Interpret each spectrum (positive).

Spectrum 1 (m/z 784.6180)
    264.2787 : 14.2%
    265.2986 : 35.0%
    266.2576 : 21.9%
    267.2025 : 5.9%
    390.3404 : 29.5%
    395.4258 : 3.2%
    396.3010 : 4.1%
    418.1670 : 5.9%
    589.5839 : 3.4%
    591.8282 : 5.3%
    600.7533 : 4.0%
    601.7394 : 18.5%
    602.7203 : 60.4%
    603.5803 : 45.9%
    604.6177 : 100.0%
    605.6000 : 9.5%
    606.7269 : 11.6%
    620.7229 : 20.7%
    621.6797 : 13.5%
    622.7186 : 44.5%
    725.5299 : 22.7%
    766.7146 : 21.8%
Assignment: Ion formula probably C45H87NO7P+. RT 3747 s.

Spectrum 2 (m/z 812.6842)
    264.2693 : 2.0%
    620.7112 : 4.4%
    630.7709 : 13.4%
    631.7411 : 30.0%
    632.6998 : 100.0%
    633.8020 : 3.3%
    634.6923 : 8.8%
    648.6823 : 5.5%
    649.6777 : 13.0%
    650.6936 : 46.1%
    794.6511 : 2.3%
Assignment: Ion formula probably C48H92NO8+. What was isolated is the M+2 isotope of that ion. RT 3782 s.

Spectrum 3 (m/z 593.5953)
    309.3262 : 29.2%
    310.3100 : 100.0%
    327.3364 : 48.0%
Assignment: Likely CCCCCCCCCCCCCCCCCC(=O)NCCNC(=O)CCCCCCCCCCCCCCCCC or a close isomer (C38H76N2O2, [M+H]+). Likely class: Fatty Acyls. (p = 0.75). RT 3762 s.
Peaks: m/z 309.3262 C20H41N2+; m/z 310.3100 C20H40NO+; m/z 327.3364 C20H43N2O+
Chance of each structure for C38H76N2O2 [M+H]+: CCCCCCCCCCCCCCCCCC(=O)NCCNC(=O)CCCCCCCCCCCCCCCCC, p=75%; not listed, p=25%

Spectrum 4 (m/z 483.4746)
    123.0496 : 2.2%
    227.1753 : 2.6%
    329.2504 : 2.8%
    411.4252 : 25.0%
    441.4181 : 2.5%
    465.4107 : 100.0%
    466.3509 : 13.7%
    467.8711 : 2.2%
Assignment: The ion is C31H63O3+. This scan alone may not settle the call. Much of the strong signal is not assigned to this ion. RT 3755 s.

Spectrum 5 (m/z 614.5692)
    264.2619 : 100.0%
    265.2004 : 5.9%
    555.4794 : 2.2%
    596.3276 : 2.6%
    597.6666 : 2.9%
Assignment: Ion formula probably C37H76NO5+. This scan alone may not settle the call. Much of the strong signal is not assigned to this ion. RT 3796 s.

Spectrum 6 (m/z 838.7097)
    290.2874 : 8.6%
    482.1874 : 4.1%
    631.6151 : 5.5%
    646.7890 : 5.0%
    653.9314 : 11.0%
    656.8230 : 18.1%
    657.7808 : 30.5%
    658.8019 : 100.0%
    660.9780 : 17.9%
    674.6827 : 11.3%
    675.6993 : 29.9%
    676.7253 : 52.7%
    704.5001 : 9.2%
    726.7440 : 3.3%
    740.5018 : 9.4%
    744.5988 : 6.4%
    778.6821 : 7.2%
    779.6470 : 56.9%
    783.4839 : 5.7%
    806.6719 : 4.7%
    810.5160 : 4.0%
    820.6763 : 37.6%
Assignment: The ion is C50H96NO8+. This scan alone may not settle the call. RT 3797 s.

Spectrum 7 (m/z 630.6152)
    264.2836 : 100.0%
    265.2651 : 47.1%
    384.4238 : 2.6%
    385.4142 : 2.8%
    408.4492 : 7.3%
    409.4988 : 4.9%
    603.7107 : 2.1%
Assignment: Ion formula probably C42H80NO2+. This scan alone may not settle the call. RT 3775 s.

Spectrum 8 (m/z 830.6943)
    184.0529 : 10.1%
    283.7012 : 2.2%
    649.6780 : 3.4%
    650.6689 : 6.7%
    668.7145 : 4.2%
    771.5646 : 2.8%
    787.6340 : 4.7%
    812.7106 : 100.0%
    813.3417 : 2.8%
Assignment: Ion formula probably C48H97NO7P+. This scan alone may not settle the call. Much of the strong signal is not assigned to this ion. RT 3768 s.

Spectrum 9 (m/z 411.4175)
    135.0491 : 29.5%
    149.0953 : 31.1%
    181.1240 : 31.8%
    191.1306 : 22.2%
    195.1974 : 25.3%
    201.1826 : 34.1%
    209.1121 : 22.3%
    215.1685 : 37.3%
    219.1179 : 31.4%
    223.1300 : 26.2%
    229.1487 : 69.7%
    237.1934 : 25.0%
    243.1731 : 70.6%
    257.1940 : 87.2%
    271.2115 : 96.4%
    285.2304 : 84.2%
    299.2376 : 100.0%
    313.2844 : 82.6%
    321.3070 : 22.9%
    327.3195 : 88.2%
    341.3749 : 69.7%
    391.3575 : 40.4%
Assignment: Ion formula probably C27H55O2+. This scan alone may not settle the call. Much of the strong signal is not assigned to this ion. RT 3756 s.

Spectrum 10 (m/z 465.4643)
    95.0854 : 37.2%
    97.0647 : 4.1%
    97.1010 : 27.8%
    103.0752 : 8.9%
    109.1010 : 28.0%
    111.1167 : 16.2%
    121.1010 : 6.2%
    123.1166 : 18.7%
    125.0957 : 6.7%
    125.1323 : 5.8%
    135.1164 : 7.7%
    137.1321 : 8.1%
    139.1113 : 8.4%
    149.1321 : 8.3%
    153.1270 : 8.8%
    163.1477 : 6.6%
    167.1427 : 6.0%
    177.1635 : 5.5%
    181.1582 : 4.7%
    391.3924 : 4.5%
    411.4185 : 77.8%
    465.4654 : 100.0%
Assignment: Formula candidates: C31H61O2+ (score 0.88, explains 100%). Assuming C31H61O2+: peaks explained: 411.4185 C27H55O2+, 391.3924 C27H51O+, 181.1582 C12H21O+, 177.1635 C13H21+, 167.1427 C11H19O+, 163.1477 C12H19+, 153.1270 C10H17O+, 149.1321 C11H17+, 139.1113 C9H15O+, 137.1321 C10H17+, 135.1164 C10H15+, 125.1323 C9H17+, 125.0957 C8H13O+, 123.1166 C9H15+, 121.1010 C9H13+, 111.1167 C8H15+, 109.1010 C8H13+, 103.0752 C5H11O2+, 97.1010 C7H13+, 97.0647 C6H9O+, 95.0854 C7H11+. RT 3755 s.

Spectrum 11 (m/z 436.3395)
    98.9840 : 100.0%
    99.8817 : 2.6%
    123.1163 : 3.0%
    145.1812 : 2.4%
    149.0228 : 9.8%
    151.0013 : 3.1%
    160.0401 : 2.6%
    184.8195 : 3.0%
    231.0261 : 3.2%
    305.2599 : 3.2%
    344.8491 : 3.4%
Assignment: Ion formula probably C26H46NO4+. This scan alone may not settle the call. Much of the strong signal is not assigned to this ion. RT 3790 s.

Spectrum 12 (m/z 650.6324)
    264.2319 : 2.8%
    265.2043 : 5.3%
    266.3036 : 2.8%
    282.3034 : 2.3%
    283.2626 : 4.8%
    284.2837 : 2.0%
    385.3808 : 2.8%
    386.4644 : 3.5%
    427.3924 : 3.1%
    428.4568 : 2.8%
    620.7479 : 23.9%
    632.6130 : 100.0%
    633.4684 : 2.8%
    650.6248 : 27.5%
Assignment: Reads as inorganic or metal-containing ion. This scan alone may not settle the call. (p = 0.77). RT 3783 s.

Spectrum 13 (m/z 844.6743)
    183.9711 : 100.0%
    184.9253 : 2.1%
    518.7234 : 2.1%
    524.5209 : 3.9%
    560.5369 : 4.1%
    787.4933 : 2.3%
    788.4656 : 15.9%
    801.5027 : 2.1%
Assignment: Ion formula probably C48H95NO8P+. This scan alone may not settle the call. Much of the strong signal is not assigned to this ion. RT 3748 s.

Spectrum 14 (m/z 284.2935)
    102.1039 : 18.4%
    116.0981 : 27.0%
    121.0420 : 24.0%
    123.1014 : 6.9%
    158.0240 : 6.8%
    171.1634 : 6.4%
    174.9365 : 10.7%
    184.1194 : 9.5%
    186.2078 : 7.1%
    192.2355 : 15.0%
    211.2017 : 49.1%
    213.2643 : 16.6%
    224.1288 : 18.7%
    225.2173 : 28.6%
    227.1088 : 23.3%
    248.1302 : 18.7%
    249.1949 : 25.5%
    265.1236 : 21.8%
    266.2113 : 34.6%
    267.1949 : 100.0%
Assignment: Ion formula probably C18H38NO+. RT 3780 s.

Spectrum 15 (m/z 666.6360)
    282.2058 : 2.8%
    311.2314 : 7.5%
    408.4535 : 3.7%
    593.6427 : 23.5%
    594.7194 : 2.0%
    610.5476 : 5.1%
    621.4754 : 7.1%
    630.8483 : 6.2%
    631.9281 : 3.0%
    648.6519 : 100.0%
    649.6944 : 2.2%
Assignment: Ion formula probably C42H84NO4+. Much of the strong signal is not assigned to this ion. RT 3772 s.

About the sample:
Organism: Mus musculus
Instrument: LTQ Orbitrap Velos
Preparation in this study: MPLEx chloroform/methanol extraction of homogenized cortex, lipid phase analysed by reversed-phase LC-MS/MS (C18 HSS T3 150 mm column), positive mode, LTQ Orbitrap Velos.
Run details: time: 6 days; method: LC-MS/MS lipidomics, positive mode, C18 150 mm; treatment: West Nile virus E218A mutant; strain: C57BL/6J; extract: MPLEx chloroform/methanol, lipid phase; material: brain cortex
Project: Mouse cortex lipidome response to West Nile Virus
Keywords: omics, lipidomics, WNV
